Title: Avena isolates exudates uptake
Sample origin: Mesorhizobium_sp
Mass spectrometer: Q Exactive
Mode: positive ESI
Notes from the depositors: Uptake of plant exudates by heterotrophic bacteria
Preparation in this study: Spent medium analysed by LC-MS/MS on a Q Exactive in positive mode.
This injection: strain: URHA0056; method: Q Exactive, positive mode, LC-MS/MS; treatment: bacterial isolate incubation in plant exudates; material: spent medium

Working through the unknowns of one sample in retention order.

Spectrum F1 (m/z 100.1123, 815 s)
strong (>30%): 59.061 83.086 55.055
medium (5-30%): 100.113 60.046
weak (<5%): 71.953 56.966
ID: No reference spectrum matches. Formula: undetermined. By mass alone: 83.086 C6H11+, 55.055 C4H7+.

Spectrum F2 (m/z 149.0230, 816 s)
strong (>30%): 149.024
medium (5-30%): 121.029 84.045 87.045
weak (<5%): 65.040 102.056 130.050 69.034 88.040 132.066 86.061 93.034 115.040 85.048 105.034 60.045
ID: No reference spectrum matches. Formula: undetermined. By mass alone: 102.056 C4H8NO2+, 93.034 C6H5O+, 88.040 C3H6NO2+, 87.045 C4H7O2+, 86.061 C4H8NO+, 84.045 C4H6NO+, 69.034 C4H5O+, 65.040 C5H5+, 60.045 C2H6NO+. Commonly read as 84.045 (glutamate or glutamine fragment), though other structures fit.

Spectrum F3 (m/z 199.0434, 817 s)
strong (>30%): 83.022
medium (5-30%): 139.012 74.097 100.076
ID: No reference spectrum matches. Formula: undetermined.

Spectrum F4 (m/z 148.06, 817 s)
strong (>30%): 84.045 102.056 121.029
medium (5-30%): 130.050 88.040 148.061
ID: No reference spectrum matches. Formula: undetermined. By mass alone: 130.050 C5H8NO3+, 102.056 C4H8NO2+, 88.040 C3H6NO2+, 84.045 C4H6NO+. Commonly read as 84.045 (glutamate or glutamine fragment), though other structures fit.

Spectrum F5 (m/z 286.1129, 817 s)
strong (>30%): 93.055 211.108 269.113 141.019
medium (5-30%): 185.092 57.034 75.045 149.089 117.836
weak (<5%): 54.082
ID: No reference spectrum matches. Formula: undetermined. By mass alone: 93.055 C3H9O3+, 75.045 C3H7O2+, 57.034 C3H5O+.

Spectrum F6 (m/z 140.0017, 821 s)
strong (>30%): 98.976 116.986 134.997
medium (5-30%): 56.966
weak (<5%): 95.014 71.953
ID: Reads as inorganic or metal-containing ion.

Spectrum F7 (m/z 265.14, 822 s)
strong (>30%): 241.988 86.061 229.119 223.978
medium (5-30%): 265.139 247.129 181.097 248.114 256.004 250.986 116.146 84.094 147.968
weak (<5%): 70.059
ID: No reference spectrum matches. Formula: undetermined. By mass alone: 86.061 C4H8NO+.

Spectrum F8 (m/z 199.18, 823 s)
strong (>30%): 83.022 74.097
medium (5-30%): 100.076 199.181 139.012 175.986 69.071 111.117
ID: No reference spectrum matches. Formula: undetermined. By mass alone: 111.117 C8H15+, 100.076 C5H10NO+, 74.097 C4H12N+, 69.071 C5H9+.

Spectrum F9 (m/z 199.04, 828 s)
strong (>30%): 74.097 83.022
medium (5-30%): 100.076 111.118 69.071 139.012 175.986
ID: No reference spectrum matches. Formula: undetermined.

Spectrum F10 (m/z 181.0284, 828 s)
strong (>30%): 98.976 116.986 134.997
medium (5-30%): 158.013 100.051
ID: Reads as calcium adduct ion (CaC9H10Na+).

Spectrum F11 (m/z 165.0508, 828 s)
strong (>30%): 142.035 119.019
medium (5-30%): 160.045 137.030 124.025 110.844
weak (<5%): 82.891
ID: Reads as magnesium adduct ion (MgC6H9N2O2+).

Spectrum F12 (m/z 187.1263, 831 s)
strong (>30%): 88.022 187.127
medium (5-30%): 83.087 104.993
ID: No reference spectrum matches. Formula: undetermined. By mass alone: 83.087 C6H11+.

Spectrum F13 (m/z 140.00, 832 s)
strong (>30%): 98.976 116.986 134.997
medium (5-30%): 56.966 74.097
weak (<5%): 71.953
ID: Reads as inorganic or metal-containing ion.

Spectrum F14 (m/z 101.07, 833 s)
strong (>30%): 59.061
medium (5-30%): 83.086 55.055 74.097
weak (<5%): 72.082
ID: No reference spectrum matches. Formula: undetermined. By mass alone: 59.061 C2H7N2+.

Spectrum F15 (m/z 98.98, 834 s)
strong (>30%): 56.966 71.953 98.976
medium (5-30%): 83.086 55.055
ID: Reads as inorganic or metal-containing ion.

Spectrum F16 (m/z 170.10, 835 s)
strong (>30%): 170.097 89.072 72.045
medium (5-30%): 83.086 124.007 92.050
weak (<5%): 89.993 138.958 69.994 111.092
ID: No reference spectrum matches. Formula: undetermined. By mass alone: 83.086 C6H11+.

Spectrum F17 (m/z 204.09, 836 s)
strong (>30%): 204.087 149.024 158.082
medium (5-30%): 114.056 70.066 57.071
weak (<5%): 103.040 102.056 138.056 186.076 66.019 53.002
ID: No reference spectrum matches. Formula: undetermined. By mass alone: 70.066 C4H8N+, 57.071 C4H9+. Commonly read as 70.066 (proline immonium), though other structures fit.

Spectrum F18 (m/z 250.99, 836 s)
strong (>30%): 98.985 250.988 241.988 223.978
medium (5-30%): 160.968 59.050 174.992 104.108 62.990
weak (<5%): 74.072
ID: Reads as inorganic or metal-containing ion.

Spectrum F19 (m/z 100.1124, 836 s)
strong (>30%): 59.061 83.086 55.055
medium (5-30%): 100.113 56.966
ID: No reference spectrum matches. Formula: undetermined. By mass alone: 83.086 C6H11+, 55.055 C4H7+.

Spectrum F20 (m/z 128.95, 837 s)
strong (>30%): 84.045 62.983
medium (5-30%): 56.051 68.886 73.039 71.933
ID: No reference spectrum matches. Formula: undetermined.

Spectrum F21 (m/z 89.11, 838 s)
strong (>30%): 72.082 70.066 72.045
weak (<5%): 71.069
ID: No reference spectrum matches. Formula: undetermined. By mass alone: 72.082 C4H10N+.

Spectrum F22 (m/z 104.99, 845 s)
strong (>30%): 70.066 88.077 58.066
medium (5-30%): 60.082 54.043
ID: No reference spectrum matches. Formula: undetermined.

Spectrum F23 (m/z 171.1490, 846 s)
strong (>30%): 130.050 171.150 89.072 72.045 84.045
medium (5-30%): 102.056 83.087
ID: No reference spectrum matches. Formula: undetermined. By mass alone: 89.072 C3H9N2O+, 84.045 C4H6NO+, 83.087 C6H11+, 72.045 C3H6NO+. Commonly read as 84.045 (glutamate or glutamine fragment), though other structures fit.

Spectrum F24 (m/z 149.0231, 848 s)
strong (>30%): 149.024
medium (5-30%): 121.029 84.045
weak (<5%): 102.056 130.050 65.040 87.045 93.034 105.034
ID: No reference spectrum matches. Formula: undetermined. By mass alone: 102.056 C4H8NO2+, 87.045 C4H7O2+, 84.045 C4H6NO+, 65.040 C5H5+. Commonly read as 84.045 (glutamate or glutamine fragment), though other structures fit.

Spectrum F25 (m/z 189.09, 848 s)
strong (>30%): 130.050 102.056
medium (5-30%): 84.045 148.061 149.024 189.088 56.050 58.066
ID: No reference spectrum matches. Formula: undetermined. By mass alone: 58.066 C3H8N+, 56.050 C3H6N+.
